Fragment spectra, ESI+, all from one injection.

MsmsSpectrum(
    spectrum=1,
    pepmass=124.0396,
    ms2=[(53.0394, 2, "C4H5+ (loss of C2HNO2)"), (55.0185, 1, "C3H3O+ (loss of C3H3NO)"), (55.0551, 2), (56.9654, 1), (68.0504, 2, "C4H6N+ (loss of C2O2)"), (69.0341, 1, "C4H5O+ (loss of C2HNO)"), (69.0706, 1), (79.0551, 2), (80.0502, 16, "C5H6N+ (loss of CO2)"), (80.0577, 3), (81.0706, 3), (82.0737, 1), (96.0450, 17, "C5H6NO+ (loss of CO)"), (99.1356, 1), (107.0858, 1), (111.0209, 1), (112.0397, 7), (124.0396, 100, "C6H6NO2+ (precursor)")]
)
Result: [M+H]+ of C6H5NO2; best candidate, uncertain: nicotinic acid, O=C(O)c1cccnc1. Class: Pyridines and derivatives. Confidence 0.56. Observed at 0.5 min. Collision energy 40.
Chance of each structure for C6H5NO2 [M+H]+: nicotinic acid, O=C(O)c1cccnc1, p=56%; Isonicotinic acid, O=C(O)c1ccncc1, p=7%; 1,4-dihydrofuro[3,4-b]pyrrol-6-one, O=C1OCc2cc[nH]c21, p=3%; something else, p=34%

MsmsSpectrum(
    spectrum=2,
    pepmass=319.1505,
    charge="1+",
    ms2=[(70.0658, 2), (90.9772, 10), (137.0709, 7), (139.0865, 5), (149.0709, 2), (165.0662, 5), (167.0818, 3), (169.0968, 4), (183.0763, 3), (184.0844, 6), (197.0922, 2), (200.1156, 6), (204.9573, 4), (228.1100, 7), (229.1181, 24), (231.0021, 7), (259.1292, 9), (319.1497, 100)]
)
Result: Neutral losses: C2H4O2 to 259.1292, C6H12O6 to 139.0865. By mass alone: 167.0818 C8H11N2O2+, 70.0658 C4H8N+. No confident formula. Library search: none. Observed at 0.7 min. Collision energy 40.

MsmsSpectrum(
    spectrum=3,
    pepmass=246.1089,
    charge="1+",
    ms2=[(71.0611, 2, "C3H7N2+"), (72.0816, 2, "C4H10N+"), (84.0449, 1, "C4H6NO+"), (84.0814, 3, "C5H10N+"), (86.0605, 2, "C4H8NO+"), (87.0558, 3, "C3H7N2O+"), (90.0556, 17, "C3H8NO2+"), (114.0665, 2, "C4H8N3O+"), (115.0506, 2, "C4H7N2O2+"), (132.0768, 35, "C4H10N3O2+"), (140.0818, 11, "C6H10N3O+"), (152.0819, 3, "C7H10N3O+ (loss of C2H6O4)"), (184.0716, 6, "C7H10N3O3+ (loss of C2H6O2)"), (185.0799, 3), (186.0870, 23, "C7H12N3O3+ (loss of C2H4O2)"), (198.0876, 1, "C8H12N3O3+ (loss of CH4O2)"), (228.0988, 5, "C9H14N3O4+ (loss of H2O)"), (246.1087, 100, "C9H16N3O5+ (precursor)")]
)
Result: Best ion formula, uncertain: C9H16N3O5+. Confidence 0.54. Observed at 0.9 min. Collision energy 40.
Chance of each structure for C9H15N3O5 [M+H]+: CN(CC(=O)O)C(=N)NCCCC(=O)C(=O)O (in silico), p=18%; something else, p=82%

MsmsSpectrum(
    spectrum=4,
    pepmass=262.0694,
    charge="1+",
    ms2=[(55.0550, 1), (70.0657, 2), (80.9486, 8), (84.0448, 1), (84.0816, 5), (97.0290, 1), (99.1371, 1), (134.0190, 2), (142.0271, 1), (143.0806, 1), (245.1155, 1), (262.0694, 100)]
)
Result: Best ion formula, uncertain: C8H17KNO6+. This ion alone may not settle the call. Observed at 0.8 min. Collision energy 40.

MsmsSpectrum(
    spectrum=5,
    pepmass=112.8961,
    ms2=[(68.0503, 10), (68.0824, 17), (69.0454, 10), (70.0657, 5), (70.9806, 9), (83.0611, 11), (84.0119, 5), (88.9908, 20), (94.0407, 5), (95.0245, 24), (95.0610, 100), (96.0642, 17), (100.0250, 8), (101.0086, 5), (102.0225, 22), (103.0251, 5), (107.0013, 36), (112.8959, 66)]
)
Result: No confident formula. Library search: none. Observed at 0.8 min. Collision energy 40.

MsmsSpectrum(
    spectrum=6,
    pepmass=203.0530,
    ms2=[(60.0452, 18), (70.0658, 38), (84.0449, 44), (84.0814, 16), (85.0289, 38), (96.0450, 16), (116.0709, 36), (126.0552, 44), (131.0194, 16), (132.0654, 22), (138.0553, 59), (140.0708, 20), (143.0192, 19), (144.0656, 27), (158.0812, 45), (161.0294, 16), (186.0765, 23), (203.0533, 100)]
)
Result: By mass alone: 138.0553 C7H8NO2+, 126.0552 C6H8NO2+, 96.0450 C5H6NO+, 84.0449 C4H6NO+, 60.0452 C2H6NO+. No confident formula. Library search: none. Observed at 0.9 min. Collision energy 40.

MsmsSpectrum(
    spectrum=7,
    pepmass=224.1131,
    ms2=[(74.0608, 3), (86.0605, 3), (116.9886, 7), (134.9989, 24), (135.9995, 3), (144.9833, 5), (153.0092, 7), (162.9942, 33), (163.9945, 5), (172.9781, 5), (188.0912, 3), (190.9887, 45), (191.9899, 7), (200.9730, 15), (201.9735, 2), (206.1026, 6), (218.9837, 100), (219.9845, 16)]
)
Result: Best ion formula, uncertain: C8H18NO6+. A better scan would help confirm this. Much of the strong signal is not assigned to this ion. The spectrum may be mixed. Observed at 0.7 min. Collision energy 40.

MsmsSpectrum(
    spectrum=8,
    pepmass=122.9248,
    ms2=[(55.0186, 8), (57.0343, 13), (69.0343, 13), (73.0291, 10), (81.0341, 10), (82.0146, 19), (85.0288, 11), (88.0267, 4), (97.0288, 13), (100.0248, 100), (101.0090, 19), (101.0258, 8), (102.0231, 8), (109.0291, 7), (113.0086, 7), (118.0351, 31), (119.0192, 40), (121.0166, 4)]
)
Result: No confident formula. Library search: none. The spectrum may be mixed. Observed at 0.8 min. Collision energy 40.

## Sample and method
Organism: Mus musculus
Acquired on: ABI Sciex 5600 TripleTOF
Preparation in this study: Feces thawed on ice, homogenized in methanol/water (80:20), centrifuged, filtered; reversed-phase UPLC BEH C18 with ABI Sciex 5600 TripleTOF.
Run details: treatment: ovariectomy plus saline injection; material: Feces; sample source: feces; chromatography: Reversed phase; ACQUITY UPLC BEH C18 (100 x 2.1mm,1.7um)
Dataset: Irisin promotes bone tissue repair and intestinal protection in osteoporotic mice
